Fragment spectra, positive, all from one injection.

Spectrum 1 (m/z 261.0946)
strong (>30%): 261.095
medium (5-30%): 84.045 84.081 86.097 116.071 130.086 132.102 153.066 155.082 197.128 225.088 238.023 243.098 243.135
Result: Small ions: 155.082 C7H11N2O2+, 153.066 C7H9N2O2+, 130.086 C6H12NO2+, 116.071 C5H10NO2+, 86.097 C5H12N+, 84.081 C5H10N+, 84.045 C4H6NO+. No formula scored well. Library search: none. tR 0.3 min.

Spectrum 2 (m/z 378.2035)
strong (>30%): 116.071 [C5H10NO2+] 120.081 [C8H10N+] 136.076 [C8H10NO+] 263.139 [C14H19N2O3+] 279.134 [C14H19N2O4+ (C5H9NO lost)]
medium (5-30%): 84.081 [C5H10N+] 86.097 [C5H12N+] 100.076 [C5H10NO+] 147.044 [C9H7O2+] 215.139 [C10H19N2O3+] 217.134 [C13H17N2O+] 218.118 [C13H16NO2+] 246.113 [C14H16NO3+] 361.176 [C19H25N2O5+ (NH3 lost)]
Result: [M+H]+ of C19H27N3O5; a weak lead is Val-Tyr-Pro, CC(C)C(N)C(=O)NC(Cc1ccc(O)cc1)C(=O)N1CCCC1C(=O)O or something close to it. Likely class: Carboxylic acids and derivatives. (p = 0.52). tR 0.3 min.
Possible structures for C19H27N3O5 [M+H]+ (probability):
Val-Tyr-Pro, CC(C)C(N)C(=O)NC(Cc1ccc(O)cc1)C(=O)N1CCCC1C(=O)O (0.13)
NCCCCC(=O)NC(Cc1ccc(O)cc1)C(=O)N1CCCC1C(=O)O (in silico) (0.11)
Tyr-Val-Pro, CC(C)C(NC(=O)C(N)Cc1ccc(O)cc1)C(=O)N1CCCC1C(=O)O (0.07)
none of these (0.69)

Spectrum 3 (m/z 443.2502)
strong (>30%): 116.071 [C5H10NO2+] 181.134 [C10H17N2O+] 199.144 [C10H19N2O2+] 227.103 [C10H15N2O4+] 328.187 [C15H26N3O5+] 443.252 [C20H35N4O7+ precursor]
medium (5-30%): 84.081 [C5H10N+] 100.076 [C5H10NO+] 153.139 [C9H17N2+] 154.123 [C9H16NO+] 201.123 [C9H17N2O3+] 229.119 [C10H17N2O4+] 282.181 [C14H24N3O3+] 283.165 [C14H23N2O4+]
Result: Ion C20H35N4O7+, likely [M+H]+ of C20H34N4O7; structure open. Likely class: Carboxylic acids and derivatives. (p = 0.82). tR 0.3 min.

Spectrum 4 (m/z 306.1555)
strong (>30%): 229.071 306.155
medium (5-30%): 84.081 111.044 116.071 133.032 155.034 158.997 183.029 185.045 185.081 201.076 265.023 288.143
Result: Small ions: 116.071 C5H10NO2+, 111.044 C6H7O2+. No formula scored well. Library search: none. tR 0.4 min.

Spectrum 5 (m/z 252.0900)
strong (>30%): 133.032 [C5H9O2S+] 136.062 206.085 [C8H16NO3S+ (CH2O2 lost)] 252.088 [C9H18NO5S+ precursor]
medium (5-30%): 102.055 [C4H8NO2+] 114.055 [C5H8NO2+] 140.071 [C7H10NO2+] 158.081 [C7H12NO3+ (C2H6O2S lost)] 188.074 [C8H14NO2S+ (CH2O2 + H2O lost)]
weak (<5%): 84.081 [C5H10N+] 88.040 117.055 152.071 192.068 [C7H14NO3S+ (C2H4O2 lost)]
Result: Ion C9H18NO5S+, likely [M+H]+ of C9H17NO5S; structure open. Likely class: Carboxylic acids and derivatives. (p = 0.97). tR 0.4 min.
Possible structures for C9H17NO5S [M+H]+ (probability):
CSCCC(NC(C(=O)O)C(C)O)C(=O)O (in silico) (0.15)
CSCCC(NC(CCO)C(=O)O)C(=O)O (in silico) (0.06)
none of these (0.79)

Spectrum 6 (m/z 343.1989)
strong (>30%): 84.081 [C5H10N+] 86.097 [C5H12N+] 147.077 [C5H11N2O3+] 229.155 [C11H21N2O3+] 239.139 [C12H19N2O3+] 244.130 [C10H18N3O4+ (C5H9NO lost)] 309.145 326.171 [C15H24N3O5+ (NH3 lost)]
medium (5-30%): 116.071 [C5H10NO2+] 130.050 [C5H8NO3+] 133.032 178.050 [C9H8NO3+] 230.114 [C9H16N3O4+] 267.134 [C13H19N2O4+ (C2H8N2O lost)]
Result: Best ion formula, uncertain: C15H27N4O5+. (p = 0.69). tR 0.4 min.

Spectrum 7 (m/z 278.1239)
strong (>30%): 133.032 278.124 [C11H20NO7+ precursor]
medium (5-30%): 84.081 [C5H10N+] 116.071 [C5H10NO2+] 148.004 155.034 173.045 [C7H9O5+] 201.040 [C8H9O6+ (C3H11NO lost)] 219.051 [C8H11O7+ (C3H9N lost)] 227.023 232.098 237.007 245.033 260.116
Result: Ion C11H20NO7+, likely [M]+ of C11H20NO7; structure open. This scan alone may not settle the call. (p = 0.77). tR 0.4 min.
Possible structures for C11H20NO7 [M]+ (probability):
C[N+](C)(C)CCOC(=O)CC(O)(CC(=O)O)C(=O)O (0.41)
C[N+](C)(C)CCOC(=O)C(O)(CC(=O)O)CC(=O)O (0.09)
C[N+](C)(C)CCOC(=O)CC(C(=O)O)C(O)C(=O)O (0.05)
none of these (0.45)

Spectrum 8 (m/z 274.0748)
strong (>30%): 133.032 [C5H9O2S+]
medium (5-30%): 87.027 [C4H7S+] 164.071 [C9H10NO2+] 212.074 [C10H14NO2S+ (CH2O3 lost)]
weak (<5%): 84.081 85.029 86.097 105.037 114.067 150.056 171.113
Result: Ion C11H16NO5S+, likely [M+H]+ of C11H15NO5S; structure open. Likely class: Carboxylic acids and derivatives. (p = 0.83). tR 0.4 min.
Possible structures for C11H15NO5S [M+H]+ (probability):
CSCCC(NC=C1C(=O)CCOC1=O)C(=O)O (in silico) (0.07)
CSCCC(NC(=O)c1ccc(CO)o1)C(=O)O (in silico) (0.04)
none of these (0.89)

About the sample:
Source: Mus musculus
Acquired on: Q Exactive
Extract: methanol-water (4:1)
Material: feces
Time: day 96
Diet phase: returned to normal diet
Treatment: iron-supplemented diet (0.6% Fe)
Method: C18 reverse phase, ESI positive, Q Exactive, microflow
Health: healthy
Study: 09182020 Mouse diet study microflow
